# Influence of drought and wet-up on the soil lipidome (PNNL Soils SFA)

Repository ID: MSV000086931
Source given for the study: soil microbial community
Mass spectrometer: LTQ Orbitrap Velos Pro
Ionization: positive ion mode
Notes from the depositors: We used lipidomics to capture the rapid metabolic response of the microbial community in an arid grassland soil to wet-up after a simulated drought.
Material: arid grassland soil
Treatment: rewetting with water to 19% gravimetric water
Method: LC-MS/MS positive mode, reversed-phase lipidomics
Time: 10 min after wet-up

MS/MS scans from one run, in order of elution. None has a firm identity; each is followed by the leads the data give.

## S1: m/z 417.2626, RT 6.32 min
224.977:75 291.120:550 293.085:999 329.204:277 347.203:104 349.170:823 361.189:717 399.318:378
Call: Composition C25H37O5+; not identified further. This scan alone may not settle the call. Some main peaks are unassigned, so the spectrum may be mixed.

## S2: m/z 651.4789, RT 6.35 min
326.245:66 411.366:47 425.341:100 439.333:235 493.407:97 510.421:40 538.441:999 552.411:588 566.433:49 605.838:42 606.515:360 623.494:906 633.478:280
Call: Best ion formula, uncertain: C34H63N6O6+. Confidence 0.58.
Peak assignments: 425.341 = C29H45O2+; 510.421 = C24H56N5O6+; 552.411 = C29H54N5O5+

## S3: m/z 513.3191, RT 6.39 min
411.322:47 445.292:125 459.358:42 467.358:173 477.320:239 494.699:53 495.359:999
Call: Composition C31H45O6+; not identified further. This scan alone may not settle the call. Some main peaks are unassigned, so the spectrum may be mixed.

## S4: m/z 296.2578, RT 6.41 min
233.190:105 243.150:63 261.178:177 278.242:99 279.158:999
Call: Composition C18H34NO2+; not identified further. This scan alone may not settle the call. Some main peaks are unassigned, so the spectrum may be mixed.

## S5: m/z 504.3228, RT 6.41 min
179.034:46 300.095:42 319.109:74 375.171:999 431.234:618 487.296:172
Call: Best ion formula, uncertain: C29H47NO4P+. Confidence 0.59.
Peak assignments: 319.109 = C17H20O4P+; 375.171 = C21H28O4P+; 431.234 = C25H36O4P+; 487.296 = C29H44O4P+
Ranked candidates for C29H43O4P [M+NH4]+: CC(C)(C)c1cc2c(c(C(C)(C)C)c1)OP(=O)(O)Oc1c(cc(C(C)(C)C)cc1C(C)(C)C)C2, p=0.47; not listed, p=0.53

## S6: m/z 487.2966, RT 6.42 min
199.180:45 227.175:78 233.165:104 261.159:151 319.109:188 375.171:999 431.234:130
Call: Tentatively CC(C)(C)c1cc2c(c(C(C)(C)C)c1)OP(=O)(O)Oc1c(cc(C(C)(C)C)cc1C(C)(C)C)C2 (C29H43O4P, [M+H]+). Class: Organic phosphoric acids and derivatives. Confidence 0.51.
Peak assignments: 319.109 = C17H20O4P+; 375.171 = C21H28O4P+; 431.234 = C25H36O4P+
Ranked candidates for C29H43O4P [M+H]+: CC(C)(C)c1cc2c(c(C(C)(C)C)c1)OP(=O)(O)Oc1c(cc(C(C)(C)C)cc1C(C)(C)C)C2, p=0.51; CC(C)(C)c1ccc2c(C(C)(C)C)c1Cc1c(C(C)(C)C)ccc(c1C(C)(C)C)OP(=O)(O)O2, p=0.04; COP1(=O)Oc2c(cc(C(C)(C)C)cc2C(C)(C)C)-c2cc(C(C)(C)C)cc(C(C)(C)C)c2O1, p=0.04; CC(C)(C)c1cc2c(c(C(C)(C)C)c1)Cc1c(cc(C(C)(C)C)cc1C(C)(C)C)OP(=O)(O)O2, p=0.04; not listed, p=0.37

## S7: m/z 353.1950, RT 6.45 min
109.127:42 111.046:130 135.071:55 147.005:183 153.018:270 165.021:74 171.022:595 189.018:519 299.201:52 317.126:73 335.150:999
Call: Composition C19H29O6+; not identified further. This scan alone may not settle the call.

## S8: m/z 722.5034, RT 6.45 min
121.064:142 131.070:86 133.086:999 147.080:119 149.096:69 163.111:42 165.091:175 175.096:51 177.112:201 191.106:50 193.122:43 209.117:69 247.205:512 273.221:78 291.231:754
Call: [M+NH4]+ of C37H68O12; a weak lead is CCCCCCCCCc1ccc(OCCOCCOCCOCCOCCOCCOCCOCCOCCOCCOCCO)cc1 or something close to it. Class: Phenol ethers. Confidence 0.53.
Peak assignments: 121.064 = C8H9O+; 131.070 = C6H11O3+; 133.086 = C6H13O3+; 147.080 = C10H11O+; 149.096 = C10H13O+; 163.111 = C11H15O+; 165.091 = C10H13O2+; 175.096 = C8H15O4+; 177.112 = C8H17O4+; 191.106 = C12H15O2+; 193.122 = C12H17O2+; 209.117 = C12H17O3+; 247.205 = C17H27O+; 273.221 = C19H29O+; 291.231 = C19H31O2+
Ranked candidates for C37H68O12 [M+NH4]+: CCCCCCCCCc1ccc(OCCOCCOCCOCCOCCOCCOCCOCCOCCOCCOCCO)cc1, p=0.39; CCCCCCC(C)(C)c1ccc(OCCOCCOCCOCCOCCOCCOCCOCCOCCOCCOCCO)cc1, p=0.05; CCC(C)CCC(CC)c1ccc(OCCOCCOCCOCCOCCOCCOCCOCCOCCOCCOCCO)cc1, p=0.05; CCCCCC(C)(CC)c1ccc(OCCOCCOCCOCCOCCOCCOCCOCCOCCOCCOCCO)cc1, p=0.04; not listed, p=0.47

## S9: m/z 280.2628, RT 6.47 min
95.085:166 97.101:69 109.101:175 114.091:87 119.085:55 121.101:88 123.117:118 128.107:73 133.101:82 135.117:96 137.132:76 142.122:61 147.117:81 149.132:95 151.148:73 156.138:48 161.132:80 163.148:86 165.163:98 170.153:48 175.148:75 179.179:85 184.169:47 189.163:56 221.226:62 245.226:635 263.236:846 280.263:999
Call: Tentatively the lipid FA 18:2 amide (C18H33NO, [M+H]+). Confidence 0.67.
Peak assignments: 95.085 = C7H11+; 97.101 = C7H13+; 109.101 = C8H13+; 114.091 = C6H12NO+; 119.085 = C9H11+; 121.101 = C9H13+; 123.117 = C9H15+; 128.107 = C7H14NO+; 133.101 = C10H13+; 135.117 = C10H15+; 137.132 = C10H17+; 142.122 = C8H16NO+; 147.117 = C11H15+; 149.132 = C11H17+; 151.148 = C11H19+; 156.138 = C9H18NO+; 163.148 = C12H19+; 165.163 = C12H21+; 170.153 = C10H20NO+; 179.179 = C13H23+; 184.169 = C11H22NO+; 221.226 = C16H29+; 245.226 = C18H29+; 263.236 = C18H31O+; 280.263 = C18H34NO+ precursor

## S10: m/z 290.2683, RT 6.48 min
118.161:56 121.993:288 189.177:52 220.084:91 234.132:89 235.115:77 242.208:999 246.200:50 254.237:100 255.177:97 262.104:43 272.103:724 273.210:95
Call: Best ion formula, uncertain: C16H36NO3+. Some main peaks are unassigned, so the spectrum may be mixed.

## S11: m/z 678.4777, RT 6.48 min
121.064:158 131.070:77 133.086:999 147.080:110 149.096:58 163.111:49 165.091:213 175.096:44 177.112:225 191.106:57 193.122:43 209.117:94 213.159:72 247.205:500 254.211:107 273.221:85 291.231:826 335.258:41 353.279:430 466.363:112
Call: [M+NH4]+ of C35H64O11; a weak lead is CCCCCCCCCc1ccc(OCCOCCOCCOCCOCCOCCOCCOCCOCCOCCO)cc1 or something close to it. Class: Phenol ethers. Confidence 0.52.
Peak assignments: 121.064 = C8H9O+; 131.070 = C6H11O3+; 133.086 = C6H13O3+; 147.080 = C10H11O+; 149.096 = C10H13O+; 163.111 = C11H15O+; 165.091 = C10H13O2+; 175.096 = C8H15O4+; 177.112 = C8H17O4+; 191.106 = C12H15O2+; 193.122 = C12H17O2+; 209.117 = C12H17O3+; 247.205 = C17H27O+; 254.211 = C15H28NO2+; 273.221 = C19H29O+; 291.231 = C19H31O2+; 335.258 = C21H35O3+; 466.363 = C28H50O5+•
Ranked candidates for C35H64O11 [M+NH4]+: CCCCCCCCCc1ccc(OCCOCCOCCOCCOCCOCCOCCOCCOCCOCCO)cc1, p=0.34; CC(C)CC(C)CC(C)c1ccc(OCCOCCOCCOCCOCCOCCOCCOCCOCCOCCO)cc1, p=0.06; CCC(C)CCC(CC)c1ccc(OCCOCCOCCOCCOCCOCCOCCOCCOCCOCCO)cc1, p=0.06; CCCCCCC(C)(C)c1ccc(OCCOCCOCCOCCOCCOCCOCCOCCOCCOCCO)cc1, p=0.04; CC(C)CCCCCCc1ccc(OCCOCCOCCOCCOCCOCCOCCOCCOCCOCCO)cc1, p=0.03; not listed, p=0.47

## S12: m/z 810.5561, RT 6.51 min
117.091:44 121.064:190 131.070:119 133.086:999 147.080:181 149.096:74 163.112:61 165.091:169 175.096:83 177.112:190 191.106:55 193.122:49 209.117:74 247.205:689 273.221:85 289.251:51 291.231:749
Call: [M+NH4]+ of C41H76O14; a weak lead is CCCCCCCCCc1ccc(OCCOCCOCCOCCOCCOCCOCCOCCOCCOCCOCCOCCOCCO)cc1 or something close to it. Confidence 0.53.
Peak assignments: 117.091 = C6H13O2+; 121.064 = C8H9O+; 131.070 = C6H11O3+; 133.086 = C6H13O3+; 147.080 = C10H11O+; 149.096 = C10H13O+; 163.112 = C11H15O+; 165.091 = C10H13O2+; 175.096 = C8H15O4+; 177.112 = C8H17O4+; 191.106 = C12H15O2+; 193.122 = C12H17O2+; 209.117 = C12H17O3+; 247.205 = C17H27O+; 273.221 = C19H29O+; 289.251 = C20H33O+; 291.231 = C19H31O2+
Ranked candidates for C41H76O14 [M+NH4]+: CCCCCCCCCc1ccc(OCCOCCOCCOCCOCCOCCOCCOCCOCCOCCOCCOCCOCCO)cc1, p=0.38; CCC(C)CCC(CC)c1ccc(OCCOCCOCCOCCOCCOCCOCCOCCOCCOCCOCCOCCOCCO)cc1, p=0.06; CCCCCCC(C)(C)c1ccc(OCCOCCOCCOCCOCCOCCOCCOCCOCCOCCOCCOCCOCCO)cc1, p=0.05; CCCCCC(C)(CC)c1ccc(OCCOCCOCCOCCOCCOCCOCCOCCOCCOCCOCCOCCOCCO)cc1, p=0.04; not listed, p=0.47

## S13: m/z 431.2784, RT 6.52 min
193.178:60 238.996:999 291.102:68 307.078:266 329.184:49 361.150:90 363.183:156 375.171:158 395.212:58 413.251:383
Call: Best ion formula, uncertain: C26H39O5+. This scan alone may not settle the call. Some main peaks are unassigned, so the spectrum may be mixed.

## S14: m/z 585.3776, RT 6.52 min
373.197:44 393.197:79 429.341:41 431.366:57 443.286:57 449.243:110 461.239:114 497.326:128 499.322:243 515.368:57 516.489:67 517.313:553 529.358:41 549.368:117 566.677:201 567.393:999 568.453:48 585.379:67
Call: Composition C35H53O7+; not identified further. This scan alone may not settle the call. Some main peaks are unassigned, so the spectrum may be mixed.

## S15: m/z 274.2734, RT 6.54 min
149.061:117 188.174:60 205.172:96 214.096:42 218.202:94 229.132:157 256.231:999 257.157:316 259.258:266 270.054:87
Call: Best ion formula, uncertain: C16H36NO2+. Some main peaks are unassigned, so the spectrum may be mixed.

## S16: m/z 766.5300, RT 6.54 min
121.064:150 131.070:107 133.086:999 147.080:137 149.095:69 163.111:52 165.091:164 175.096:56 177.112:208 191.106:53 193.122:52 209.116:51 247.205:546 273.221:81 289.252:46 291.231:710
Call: [M+NH4]+ of C39H72O13; a weak lead is CCCCCCCCCc1ccc(OCCOCCOCCOCCOCCOCCOCCOCCOCCOCCOCCOCCO)cc1 or something close to it. Class: Phenol ethers. Confidence 0.53.
Peak assignments: 121.064 = C8H9O+; 131.070 = C6H11O3+; 133.086 = C6H13O3+; 147.080 = C10H11O+; 149.095 = C10H13O+; 163.111 = C11H15O+; 165.091 = C10H13O2+; 175.096 = C8H15O4+; 177.112 = C8H17O4+; 191.106 = C12H15O2+; 193.122 = C12H17O2+; 209.116 = C12H17O3+; 247.205 = C17H27O+; 273.221 = C19H29O+; 289.252 = C20H33O+; 291.231 = C19H31O2+
Ranked candidates for C39H72O13 [M+NH4]+: CCCCCCCCCc1ccc(OCCOCCOCCOCCOCCOCCOCCOCCOCCOCCOCCOCCO)cc1, p=0.36; CCC(C)CCC(CC)c1ccc(OCCOCCOCCOCCOCCOCCOCCOCCOCCOCCOCCOCCO)cc1, p=0.04; CCCCCCC(C)(C)c1ccc(OCCOCCOCCOCCOCCOCCOCCOCCOCCOCCOCCOCCO)cc1, p=0.03; not listed, p=0.57

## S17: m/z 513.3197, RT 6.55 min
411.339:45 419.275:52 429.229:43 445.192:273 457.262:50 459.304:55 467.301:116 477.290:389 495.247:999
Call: Composition C31H45O6+; not identified further. This scan alone may not settle the call. Some main peaks are unassigned, so the spectrum may be mixed.

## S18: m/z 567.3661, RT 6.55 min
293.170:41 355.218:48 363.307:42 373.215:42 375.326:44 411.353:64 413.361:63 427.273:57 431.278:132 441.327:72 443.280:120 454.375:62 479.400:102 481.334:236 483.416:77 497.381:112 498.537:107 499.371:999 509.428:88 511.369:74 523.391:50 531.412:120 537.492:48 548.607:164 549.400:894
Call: Composition C35H51O6+; not identified further. This scan alone may not settle the call. Some main peaks are unassigned, so the spectrum may be mixed.

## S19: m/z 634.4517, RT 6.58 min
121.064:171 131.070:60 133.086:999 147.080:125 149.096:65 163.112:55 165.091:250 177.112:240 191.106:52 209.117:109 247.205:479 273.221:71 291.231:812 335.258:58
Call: Tentatively Nonoxynol-9, CCCCCCCCCc1ccc(OCCOCCOCCOCCOCCOCCOCCOCCOCCO)cc1 (C33H60O10, [M+NH4]+). Class: Phenol ethers. Confidence 0.52.
Peak assignments: 121.064 = C8H9O+; 131.070 = C6H11O3+; 133.086 = C6H13O3+; 147.080 = C10H11O+; 149.096 = C10H13O+; 163.112 = C11H15O+; 165.091 = C10H13O2+; 177.112 = C8H17O4+; 191.106 = C12H15O2+; 209.117 = C12H17O3+; 247.205 = C17H27O+; 273.221 = C19H29O+; 291.231 = C19H31O2+; 335.258 = C21H35O3+
Ranked candidates for C33H60O10 [M+NH4]+: Nonoxynol-9, CCCCCCCCCc1ccc(OCCOCCOCCOCCOCCOCCOCCOCCOCCO)cc1, p=0.52; CCC(C)CCC(CC)c1ccc(OCCOCCOCCOCCOCCOCCOCCOCCOCCO)cc1, p=0.07; CCC(C)CC(C)(CC)c1ccc(OCCOCCOCCOCCOCCOCCOCCOCCOCCO)cc1, p=0.06; CCCCCCC(C)(C)c1ccc(OCCOCCOCCOCCOCCOCCOCCOCCOCCO)cc1, p=0.05; not listed, p=0.30
